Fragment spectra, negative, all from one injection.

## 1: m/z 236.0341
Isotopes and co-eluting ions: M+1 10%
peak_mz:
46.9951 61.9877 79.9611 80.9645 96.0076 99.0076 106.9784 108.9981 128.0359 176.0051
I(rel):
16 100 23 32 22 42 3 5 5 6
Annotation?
Ion formula probably C6H10N3O5S-. This ion alone may not settle the call.
Assigned peaks: m/z 46.9951 CH3S- loss of C5H7N3O5; m/z 80.9645 HO3S- loss of C6H9N3O2; m/z 108.9981 C2H5O3S- loss of C4H5N3O2; m/z 128.0359 C5H6NO3- loss of CH4N2O2S; m/z 176.0051 C5H6NO4S- loss of CH4N2O

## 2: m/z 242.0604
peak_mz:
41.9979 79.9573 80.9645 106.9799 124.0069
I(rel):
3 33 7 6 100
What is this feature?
Formula candidates: C9H12N3O3S- (89% of fragment height). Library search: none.

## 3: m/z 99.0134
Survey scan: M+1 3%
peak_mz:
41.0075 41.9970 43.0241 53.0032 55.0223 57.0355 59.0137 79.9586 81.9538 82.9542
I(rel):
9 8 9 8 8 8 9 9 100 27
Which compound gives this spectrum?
Reads as inorganic or metal-containing ion.

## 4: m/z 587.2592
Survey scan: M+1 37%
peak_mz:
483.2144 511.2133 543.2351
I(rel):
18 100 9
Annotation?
Formula candidates: C30H39N2O10- (100% of fragment height). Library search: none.

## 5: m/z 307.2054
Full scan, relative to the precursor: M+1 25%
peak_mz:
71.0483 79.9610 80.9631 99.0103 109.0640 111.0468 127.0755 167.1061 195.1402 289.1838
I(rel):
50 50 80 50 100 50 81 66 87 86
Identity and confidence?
Formula: undetermined. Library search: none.

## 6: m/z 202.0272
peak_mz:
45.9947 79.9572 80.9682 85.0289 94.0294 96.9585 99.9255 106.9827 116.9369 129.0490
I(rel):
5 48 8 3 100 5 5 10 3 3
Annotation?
Formula candidates: C6H8N3O3S- (58% of fragment height). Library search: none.

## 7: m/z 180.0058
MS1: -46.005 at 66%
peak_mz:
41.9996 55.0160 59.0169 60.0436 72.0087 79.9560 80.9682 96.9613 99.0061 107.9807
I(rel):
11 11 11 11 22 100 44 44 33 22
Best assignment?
Formula: undetermined. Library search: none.

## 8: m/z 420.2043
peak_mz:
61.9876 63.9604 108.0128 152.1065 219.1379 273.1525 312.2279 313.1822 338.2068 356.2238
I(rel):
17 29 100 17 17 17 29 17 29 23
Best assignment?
Formula: undetermined. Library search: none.

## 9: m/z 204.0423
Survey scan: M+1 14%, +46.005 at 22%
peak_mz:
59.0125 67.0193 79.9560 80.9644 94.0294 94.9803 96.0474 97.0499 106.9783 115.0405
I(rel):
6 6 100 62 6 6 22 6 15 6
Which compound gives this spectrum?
Reads as inorganic or metal-containing ion.

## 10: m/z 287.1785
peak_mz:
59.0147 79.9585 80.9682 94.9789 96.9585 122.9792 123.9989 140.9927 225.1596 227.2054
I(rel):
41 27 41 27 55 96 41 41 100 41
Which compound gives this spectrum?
Formula: undetermined. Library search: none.

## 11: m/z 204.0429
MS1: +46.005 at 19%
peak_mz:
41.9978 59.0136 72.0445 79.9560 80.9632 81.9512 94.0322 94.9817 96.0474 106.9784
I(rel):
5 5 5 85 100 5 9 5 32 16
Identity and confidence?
Reads as inorganic or metal-containing ion.

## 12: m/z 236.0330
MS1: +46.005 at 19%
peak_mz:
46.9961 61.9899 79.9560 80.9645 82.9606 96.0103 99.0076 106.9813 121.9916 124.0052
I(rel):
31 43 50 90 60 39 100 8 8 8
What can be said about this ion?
Ion formula probably C6H10N3O5S-. This ion alone may not settle the call.
Assigned peaks: m/z 46.9961 CH3S- loss of C5H7N3O5; m/z 80.9645 HO3S- loss of C6H9N3O2; m/z 96.0103 C4H2NO2- loss of C2H8N2O3S; m/z 106.9813 C2H3O3S- loss of C4H7N3O2; m/z 121.9916 C2H4NO3S- loss of C4H6N2O2

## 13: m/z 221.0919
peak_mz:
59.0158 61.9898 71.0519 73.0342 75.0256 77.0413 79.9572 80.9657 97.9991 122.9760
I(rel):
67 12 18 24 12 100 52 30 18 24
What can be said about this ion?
Formula: undetermined. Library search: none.

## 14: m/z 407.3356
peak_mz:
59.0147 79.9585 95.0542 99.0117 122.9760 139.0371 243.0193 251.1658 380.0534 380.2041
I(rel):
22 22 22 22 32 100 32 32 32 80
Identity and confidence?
Formula: undetermined. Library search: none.

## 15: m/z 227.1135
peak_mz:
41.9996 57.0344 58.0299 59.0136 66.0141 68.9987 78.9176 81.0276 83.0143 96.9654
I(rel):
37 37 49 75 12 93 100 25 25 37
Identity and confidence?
Formula: undetermined. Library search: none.

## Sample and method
Species: Haliotis discus hannai
Instrument: ABI Sciex 5600 TripleTOF
Study design: Juvenile Pacific abalone were acclimated at 10 °C or 30 °C for 62 days, then exposed to acute 31 °C heat stress. Hepatopancreas metabolomes were compared before and after heat exposure to study metabolic adaptation to heat.
Treatment: 31 °C acute heat for 3 hours
Acclimation: 30 °C for 62 days
Material: hepatopancreas
Method: negative ion mode, HILIC
Run details: heat exposure: group H exposure to 31°C for 3hours
Dataset: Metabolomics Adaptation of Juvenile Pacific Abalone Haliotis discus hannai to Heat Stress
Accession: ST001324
